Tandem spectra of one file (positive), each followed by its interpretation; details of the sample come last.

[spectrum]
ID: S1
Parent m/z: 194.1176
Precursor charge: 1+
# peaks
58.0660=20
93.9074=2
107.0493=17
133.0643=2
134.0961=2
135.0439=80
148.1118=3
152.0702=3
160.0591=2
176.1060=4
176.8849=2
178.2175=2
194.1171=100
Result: [M]+ of C11H16NO2; best candidate, uncertain: (4-carboxyphenyl)methyl-trimethylazanium, C[N+](C)(C)Cc1ccc(C(=O)O)cc1. Confidence 0.56. RT 1158 s. Energy setting: 40.
Structure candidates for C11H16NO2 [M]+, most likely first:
- 56% (4-carboxyphenyl)methyl-trimethylazanium, C[N+](C)(C)Cc1ccc(C(=O)O)cc1
- 6% (3-carboxyphenyl)methyl-trimethylazanium, C[N+](C)(C)Cc1cccc(C(=O)O)c1
- 38% something else
Assigned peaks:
- 58.0660: C3H8N+
- 107.0493: C7H7O+ loss of C4H9NO
- 135.0439: C8H7O2+ loss of C3H9N
- 194.1171: C11H16NO2+ (precursor)

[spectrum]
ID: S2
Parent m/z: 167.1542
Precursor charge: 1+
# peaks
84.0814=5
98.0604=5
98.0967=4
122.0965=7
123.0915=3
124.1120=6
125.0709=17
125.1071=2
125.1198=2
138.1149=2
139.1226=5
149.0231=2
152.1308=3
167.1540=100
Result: Ion formula C10H19N2+; adduct and structure open. A better scan would help confirm this. Confidence 0.97. RT 1141 s. Energy setting: 40.
Assigned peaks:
- 84.0814: C5H10N+ loss of C5H9N
- 98.0967: C6H12N+ loss of C4H7N
- 122.0965: C8H12N+ loss of C2H7N
- 123.0915: C7H11N2+ loss of C3H8
- 124.1120: C8H14N+ loss of C2H5N
- 125.1071: C7H13N2+ loss of C3H6
- 139.1226: C8H15N2+ loss of C2H4
- 167.1540: C10H19N2+ (precursor)

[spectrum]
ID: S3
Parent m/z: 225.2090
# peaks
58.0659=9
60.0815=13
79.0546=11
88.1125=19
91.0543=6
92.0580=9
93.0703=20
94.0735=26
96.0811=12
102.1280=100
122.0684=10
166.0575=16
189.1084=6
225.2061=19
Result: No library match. No confident formula. Fragments with one fitting formula: 102.1280 C6H16N+, 96.0811 C6H10N+, 88.1125 C5H14N+, 60.0815 C3H10N+, 58.0659 C3H8N+. The spectrum may be mixed. RT 1142 s. Energy setting: 40.

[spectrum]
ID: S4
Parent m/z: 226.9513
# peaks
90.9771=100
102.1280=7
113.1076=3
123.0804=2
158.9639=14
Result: Reads as salt cluster ion (C3HO4F3Na3+). Confidence 0.97. RT 1157 s. Energy setting: 40.

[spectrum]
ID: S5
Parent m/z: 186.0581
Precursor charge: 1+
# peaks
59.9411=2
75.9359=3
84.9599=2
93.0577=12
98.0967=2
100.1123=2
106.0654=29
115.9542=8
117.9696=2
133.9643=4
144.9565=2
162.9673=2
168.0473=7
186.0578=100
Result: Ion formula probably C8H12NO2S+. The call may need more than this one scan. Confidence 0.59. RT 1160 s. Energy setting: 40.
Assigned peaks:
- 93.0577: C6H7N+•
- 98.0967: C6H12N+ loss of C2O2S
- 106.0654: C7H8N+ loss of CH4O2S
- 168.0473: C8H10NOS+ loss of H2O
- 186.0578: C8H12NO2S+ (precursor)

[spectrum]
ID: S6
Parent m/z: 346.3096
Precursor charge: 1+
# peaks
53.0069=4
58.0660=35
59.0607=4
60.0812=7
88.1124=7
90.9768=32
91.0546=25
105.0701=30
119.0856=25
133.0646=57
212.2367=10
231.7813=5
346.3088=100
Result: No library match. No confident formula. Fragments with one fitting formula: 119.0856 C9H11+, 105.0701 C8H9+, 91.0546 C7H7+, 88.1124 C5H14N+, 60.0812 C3H10N+, 59.0607 C2H7N2+, 58.0660 C3H8N+. RT 1140 s. Energy setting: 40.

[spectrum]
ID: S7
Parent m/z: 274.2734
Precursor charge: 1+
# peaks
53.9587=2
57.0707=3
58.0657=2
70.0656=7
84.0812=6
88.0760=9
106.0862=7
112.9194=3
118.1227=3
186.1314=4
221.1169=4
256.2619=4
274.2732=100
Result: C16H36NO2+; most likely C16H35NO2 as [M+H]+. No structure assigned. Confidence 0.85. RT 1140 s. Energy setting: 40.
Structure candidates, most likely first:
- 33% Lauryldiethanolamine, CCCCCCCCCCCCN(CCO)CCO as [M+H]+
- 11% Palmitic acid, CCCCCCCCCCCCCCCC(=O)O as [M+NH4]+
- 56% something else
Assigned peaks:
- 57.0707: C4H9+
- 58.0657: C3H8N+
- 70.0656: C4H8N+
- 84.0812: C5H10N+
- 88.0760: C4H10NO+
- 106.0862: C4H12NO2+
- 118.1227: C6H16NO+
- 274.2732: C16H36NO2+ (precursor)

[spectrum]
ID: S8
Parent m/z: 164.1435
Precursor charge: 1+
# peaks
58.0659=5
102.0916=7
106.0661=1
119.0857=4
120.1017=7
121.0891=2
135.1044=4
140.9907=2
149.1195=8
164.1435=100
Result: Ion formula probably C11H18N+. Confidence 0.51. RT 1151 s. Energy setting: 40.
Assigned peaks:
- 58.0659: C3H8N+
- 106.0661: C7H8N+ loss of C4H10
- 119.0857: C9H11+ loss of C2H7N
- 121.0891: C8H11N+•
- 135.1044: C9H13N+•
- 149.1195: C10H15N+•
- 164.1435: C11H18N+ (precursor)

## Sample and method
Sample origin: Mus musculus
Acquired on: Thermo Q Exactive Plus Orbitrap
Time: 2 weeks post-surgery
Genotype: Fgf21 floxed control (wild type)
Material: heart
Treatment: transverse aortic constriction
Method: positive ion mode, reversed phase C18
Dataset: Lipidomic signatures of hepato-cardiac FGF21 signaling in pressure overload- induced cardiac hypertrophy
